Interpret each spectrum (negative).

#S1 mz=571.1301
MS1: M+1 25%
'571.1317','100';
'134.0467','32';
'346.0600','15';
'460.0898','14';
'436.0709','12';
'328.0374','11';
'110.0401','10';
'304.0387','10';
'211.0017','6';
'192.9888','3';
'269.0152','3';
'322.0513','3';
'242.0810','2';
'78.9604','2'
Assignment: C19H24N8O11P-; most likely C19H25N8O11P as [M-H]-. No structure assigned. This scan alone may not settle the call. Retention time: 6.2 min.
Ranked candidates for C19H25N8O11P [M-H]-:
0.15 CpA, Nc1ccn(C2OC(CO)C(OP(=O)(O)OCC3OC(n4cnc5c(N)ncnc54)C(O)C3O)C2O)c(=O)n1
0.13 Nc1ccn(C2OC(COP(=O)(O)OC3C(CO)OC(n4cnc5c(N)ncnc54)C3O)C(O)C2O)c(=O)n1
0.09 Nc1ccn(C2OC(COP(=O)(O)OC3C(O)C(CO)OC3n3cnc4c(N)ncnc43)C(O)C2O)c(=O)n1
0.03 Nc1ccn(C2OC(COP(=O)(O)OC3C(O)C(CO)OC3n3cnc4ncnc(N)c43)C(O)C2O)c(=O)n1
0.60 other

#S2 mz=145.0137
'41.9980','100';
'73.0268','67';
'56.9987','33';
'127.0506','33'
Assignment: C5H5O5-; most likely C5H6O5 as [M-H]-. No structure assigned. Some main peaks are unassigned, so the spectrum may be mixed. Retention time: 6.2 min.

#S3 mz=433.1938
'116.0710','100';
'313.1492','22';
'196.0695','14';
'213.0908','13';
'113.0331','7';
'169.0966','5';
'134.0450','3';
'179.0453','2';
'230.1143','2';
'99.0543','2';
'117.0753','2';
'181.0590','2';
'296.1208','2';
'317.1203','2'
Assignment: C17H29N4O9-; most likely C17H30N4O9 as [M-H]-. No structure assigned. Retention time: 6.2 min.

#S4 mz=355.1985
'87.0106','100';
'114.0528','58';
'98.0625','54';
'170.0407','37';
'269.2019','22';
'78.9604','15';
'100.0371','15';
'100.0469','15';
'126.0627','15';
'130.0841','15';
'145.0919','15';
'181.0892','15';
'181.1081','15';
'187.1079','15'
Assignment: Ion formula probably C16H27N4O5-. This scan alone may not settle the call. Retention time: 6.2 min.

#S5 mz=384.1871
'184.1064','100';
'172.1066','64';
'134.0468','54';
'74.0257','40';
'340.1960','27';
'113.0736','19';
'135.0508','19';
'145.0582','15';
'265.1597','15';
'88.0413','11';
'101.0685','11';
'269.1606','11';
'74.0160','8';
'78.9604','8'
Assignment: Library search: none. No formula scored well. Precursor loses CO2 to 340.1960. Low-mass fragments fit 88.0413 C3H6NO2-, 74.0257 C2H4NO2-. Often a marker: 74.0257 (glycinate); isomers are possible. Retention time: 6.3 min.

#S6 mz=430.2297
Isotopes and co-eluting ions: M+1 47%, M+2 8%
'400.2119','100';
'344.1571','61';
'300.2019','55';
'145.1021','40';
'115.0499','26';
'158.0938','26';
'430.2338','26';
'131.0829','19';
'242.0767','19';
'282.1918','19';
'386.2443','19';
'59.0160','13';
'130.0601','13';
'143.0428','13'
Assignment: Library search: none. No formula scored well. Low-mass fragments fit 145.1021 C11H13-. Retention time: 6.3 min.

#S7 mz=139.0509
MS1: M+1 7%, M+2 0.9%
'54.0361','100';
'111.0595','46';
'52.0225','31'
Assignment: Ion formula probably C6H7N2O2-. Retention time: 6.3 min.

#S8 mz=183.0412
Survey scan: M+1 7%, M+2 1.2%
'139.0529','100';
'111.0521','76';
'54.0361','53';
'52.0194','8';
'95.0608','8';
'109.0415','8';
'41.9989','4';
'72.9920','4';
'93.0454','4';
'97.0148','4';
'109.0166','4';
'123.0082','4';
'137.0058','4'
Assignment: Fragments: 54.0361 C3H4N-, 52.0194 C3H2N-. C7H7N2O4-; most likely C7H8N2O4 as [M-H]-. No structure assigned. Retention time: 6.3 min.

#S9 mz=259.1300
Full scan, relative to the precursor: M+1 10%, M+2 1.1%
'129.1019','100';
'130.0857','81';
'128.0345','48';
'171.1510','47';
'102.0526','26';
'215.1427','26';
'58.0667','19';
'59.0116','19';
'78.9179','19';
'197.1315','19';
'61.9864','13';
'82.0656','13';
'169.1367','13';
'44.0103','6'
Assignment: Ion formula probably C11H19N2O5-. Class: Carboxylic acids and derivatives. Retention time: 6.3 min.

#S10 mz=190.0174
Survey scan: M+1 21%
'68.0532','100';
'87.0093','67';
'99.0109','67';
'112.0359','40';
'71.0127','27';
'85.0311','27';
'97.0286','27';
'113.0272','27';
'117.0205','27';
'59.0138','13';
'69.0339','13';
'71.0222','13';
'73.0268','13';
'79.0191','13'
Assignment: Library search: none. No formula scored well. Low-mass fragments fit 87.0093 C3H3O3-, 71.0127 C3H3O2-, 59.0138 C2H3O2-. Retention time: 6.3 min.

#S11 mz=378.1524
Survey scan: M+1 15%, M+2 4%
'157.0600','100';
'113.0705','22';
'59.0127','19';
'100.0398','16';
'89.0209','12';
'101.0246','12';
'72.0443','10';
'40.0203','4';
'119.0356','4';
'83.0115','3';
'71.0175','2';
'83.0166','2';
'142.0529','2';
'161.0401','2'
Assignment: Fragments: 101.0246 C4H5O3-, 100.0398 C4H6NO2-, 72.0443 C3H6NO-, 40.0203 C2H2N-. Ion formula probably C14H24N3O9-. Retention time: 6.3 min.

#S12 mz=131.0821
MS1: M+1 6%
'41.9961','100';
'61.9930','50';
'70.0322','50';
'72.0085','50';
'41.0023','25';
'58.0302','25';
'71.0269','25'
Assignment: The ion is C5H11N2O2-. This scan alone may not settle the call. Some main peaks are unassigned, so the spectrum may be mixed. Retention time: 6.3 min.

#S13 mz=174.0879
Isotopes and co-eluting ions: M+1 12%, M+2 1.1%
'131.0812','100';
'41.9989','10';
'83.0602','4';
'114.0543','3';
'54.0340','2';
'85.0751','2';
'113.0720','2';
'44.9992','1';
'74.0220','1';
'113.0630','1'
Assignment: [M-H]- of C6H13N3O3, probably Citrulline, NC(=O)NCCCC(N)C(=O)O. Retention time: 6.3 min.
Ranked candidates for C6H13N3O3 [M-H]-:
0.85 Citrulline, NC(=O)NCCCC(N)C(=O)O
0.15 other

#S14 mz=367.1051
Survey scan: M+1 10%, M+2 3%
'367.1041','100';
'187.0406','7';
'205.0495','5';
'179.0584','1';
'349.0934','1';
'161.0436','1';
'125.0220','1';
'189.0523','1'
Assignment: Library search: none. Formula candidates: C18H15N4O5- (100% of fragment height). Top candidate: [M-H]- of C18H16N4O5. If C18H15N4O5-: fragments: 349.0934 C18H13N4O4-, 205.0495 C11H9O4-, 187.0406 C11H7O3-. Precursor loses H2O to 349.0934. Retention time: 6.3 min.

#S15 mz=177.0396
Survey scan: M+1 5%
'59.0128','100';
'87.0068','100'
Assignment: Ion formula probably C6H9O6-. Another ion of the same compound would help confirm this. Retention time: 6.3 min.

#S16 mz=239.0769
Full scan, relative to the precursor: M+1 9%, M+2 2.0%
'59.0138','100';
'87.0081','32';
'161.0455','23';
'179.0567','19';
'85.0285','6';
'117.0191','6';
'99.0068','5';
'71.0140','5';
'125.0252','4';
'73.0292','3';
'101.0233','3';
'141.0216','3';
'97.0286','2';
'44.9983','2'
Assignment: Main product ions: 87.0081 C3H3O3-, 59.0138 C2H3O2-. Likely myo-Inositol, OC1C(O)C(O)C(O)C(O)C1O or a close isomer (C6H12O6, [M+CH3COO]-). Retention time: 6.3 min.
Ranked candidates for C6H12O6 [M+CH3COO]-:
0.71 myo-Inositol, OC1C(O)C(O)C(O)C(O)C1O
0.29 other

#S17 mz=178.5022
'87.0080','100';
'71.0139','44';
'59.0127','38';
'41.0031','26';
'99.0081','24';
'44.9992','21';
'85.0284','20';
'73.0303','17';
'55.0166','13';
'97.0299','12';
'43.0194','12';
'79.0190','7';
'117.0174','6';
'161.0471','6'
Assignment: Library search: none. No formula scored well. The spectrum may be mixed. Retention time: 6.4 min.

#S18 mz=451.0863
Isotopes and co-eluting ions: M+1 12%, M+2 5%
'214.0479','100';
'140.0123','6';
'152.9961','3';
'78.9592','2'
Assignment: Ion formula probably C10H26N2NaO12P2-. Another ion of the same compound would help confirm this. Retention time: 6.4 min.

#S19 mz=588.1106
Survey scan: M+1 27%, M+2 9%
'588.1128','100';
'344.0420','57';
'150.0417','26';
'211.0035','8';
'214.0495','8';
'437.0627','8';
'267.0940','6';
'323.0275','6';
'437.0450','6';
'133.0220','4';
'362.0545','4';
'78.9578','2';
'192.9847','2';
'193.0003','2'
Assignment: C19H23N7O13P-; most likely C19H24N7O13P as [M-H]-. No structure assigned. This scan alone may not settle the call. Retention time: 6.4 min.
Ranked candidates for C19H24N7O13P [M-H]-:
0.17 Nc1nc2c(ncn2C2OC(CO)C(OP(=O)(O)OCC3OC(n4ccc(=O)[nH]c4=O)C(O)C3O)C2O)c(=O)[nH]1
0.13 Nc1nc2c(ncn2C2OC(COP(=O)(O)OC3C(CO)OC(n4ccc(=O)[nH]c4=O)C3O)C(O)C2O)c(=O)[nH]1
0.13 N=c1nc(O)c2ncn(C3OC(COP(=O)(O)OC4C(O)C(CO)OC4n4ccc(O)nc4=O)C(O)C3O)c2[nH]1
0.57 other

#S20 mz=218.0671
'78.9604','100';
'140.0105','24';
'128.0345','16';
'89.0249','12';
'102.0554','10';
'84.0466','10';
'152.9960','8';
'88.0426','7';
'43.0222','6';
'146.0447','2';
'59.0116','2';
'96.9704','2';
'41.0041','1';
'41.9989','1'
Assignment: Fragments: 128.0345 C5H6NO3-, 102.0554 C4H8NO2-, 89.0249 C3H5O3-, 84.0466 C4H6NO-. C8H12NO6-; most likely C8H13NO6 as [M-H]-. No structure assigned. Some main peaks are unassigned, so the spectrum may be mixed. Retention time: 6.4 min.

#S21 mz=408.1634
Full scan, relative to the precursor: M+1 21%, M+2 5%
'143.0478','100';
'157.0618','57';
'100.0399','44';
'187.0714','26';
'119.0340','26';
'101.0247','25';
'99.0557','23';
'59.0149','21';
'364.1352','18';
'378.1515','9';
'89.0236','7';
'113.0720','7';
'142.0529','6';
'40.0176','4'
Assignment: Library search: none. Formula candidates: C16H22N7O6- (97% of fragment height). Low-mass fragments fit 101.0247 C4H5O3-, 89.0236 C3H5O3-, 59.0149 C2H3O2-. Retention time: 6.4 min.

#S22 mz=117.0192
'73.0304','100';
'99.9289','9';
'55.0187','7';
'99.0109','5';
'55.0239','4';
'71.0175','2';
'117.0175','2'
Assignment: Fragment formulas: 73.0304 C3H5O2-, 55.0187 C3H3O-. [M-H]- of C4H6O4, probably Succinic acid, O=C(O)CCC(=O)O. Retention time: 6.5 min.
Ranked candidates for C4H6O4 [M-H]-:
0.73 Succinic acid, O=C(O)CCC(=O)O
0.27 other

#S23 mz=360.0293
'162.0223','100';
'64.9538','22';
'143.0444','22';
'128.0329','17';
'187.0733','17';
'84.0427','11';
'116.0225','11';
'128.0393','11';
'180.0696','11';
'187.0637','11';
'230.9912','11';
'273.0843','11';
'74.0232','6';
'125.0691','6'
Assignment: C10H15N3NaO6S2-; most likely C10H17N3O6S2 as [M+Na-2H]-. No structure assigned. Another ion of the same compound would help confirm this. The spectrum may be mixed. Retention time: 6.5 min.

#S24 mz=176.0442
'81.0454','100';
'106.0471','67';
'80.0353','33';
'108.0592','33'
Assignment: [M+Na-2H]- of C6H9N3O2, probably histidine, NC(Cc1c[nH]cn1)C(=O)O. Class: Carboxylic acids and derivatives. Another ion of the same compound would help confirm this. Retention time: 6.5 min.

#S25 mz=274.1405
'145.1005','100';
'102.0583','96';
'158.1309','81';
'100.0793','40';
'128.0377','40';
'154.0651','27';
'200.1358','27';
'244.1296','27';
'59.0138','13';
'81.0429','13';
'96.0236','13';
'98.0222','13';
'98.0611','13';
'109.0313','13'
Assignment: Fragments: 244.1296 C10H18N3O4-, 59.0138 C2H3O2-. C11H20N3O5-; most likely C11H21N3O5 as [M-H]-. No structure assigned. Some main peaks are unassigned, so the spectrum may be mixed. Retention time: 6.5 min.

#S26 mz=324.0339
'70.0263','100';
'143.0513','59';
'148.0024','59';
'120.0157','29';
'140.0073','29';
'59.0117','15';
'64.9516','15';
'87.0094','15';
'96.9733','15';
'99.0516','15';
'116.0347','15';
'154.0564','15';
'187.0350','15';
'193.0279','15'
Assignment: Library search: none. No formula scored well. Precursor loses C6H8O6 to 148.0024. Low-mass fragments fit 116.0347 C4H6NO3-, 87.0094 C3H3O3-. Retention time: 6.5 min.

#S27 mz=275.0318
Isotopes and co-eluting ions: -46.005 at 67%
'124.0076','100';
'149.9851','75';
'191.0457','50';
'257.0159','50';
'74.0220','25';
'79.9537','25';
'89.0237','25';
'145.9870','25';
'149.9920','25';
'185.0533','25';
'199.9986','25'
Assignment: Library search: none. No formula scored well. Precursor loses C2H5NO2 to 199.9986. Low-mass fragments fit 89.0237 C3H5O3-. Often a marker: 89.0237 (lactate); isomers are possible. Retention time: 6.6 min.

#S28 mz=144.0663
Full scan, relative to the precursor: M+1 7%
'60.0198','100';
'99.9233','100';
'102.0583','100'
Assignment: C6H10NO3-; most likely C6H11NO3 as [M-H]-. No structure assigned. Some main peaks are unassigned, so the spectrum may be mixed. Retention time: 6.6 min.

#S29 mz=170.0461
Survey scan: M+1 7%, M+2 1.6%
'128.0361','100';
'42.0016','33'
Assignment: Ion formula probably C7H8NO4-. Retention time: 6.6 min.

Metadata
Organism or sample type: Homo sapiens
MS platform: ABI Sciex 6600 TripleTOF
Sample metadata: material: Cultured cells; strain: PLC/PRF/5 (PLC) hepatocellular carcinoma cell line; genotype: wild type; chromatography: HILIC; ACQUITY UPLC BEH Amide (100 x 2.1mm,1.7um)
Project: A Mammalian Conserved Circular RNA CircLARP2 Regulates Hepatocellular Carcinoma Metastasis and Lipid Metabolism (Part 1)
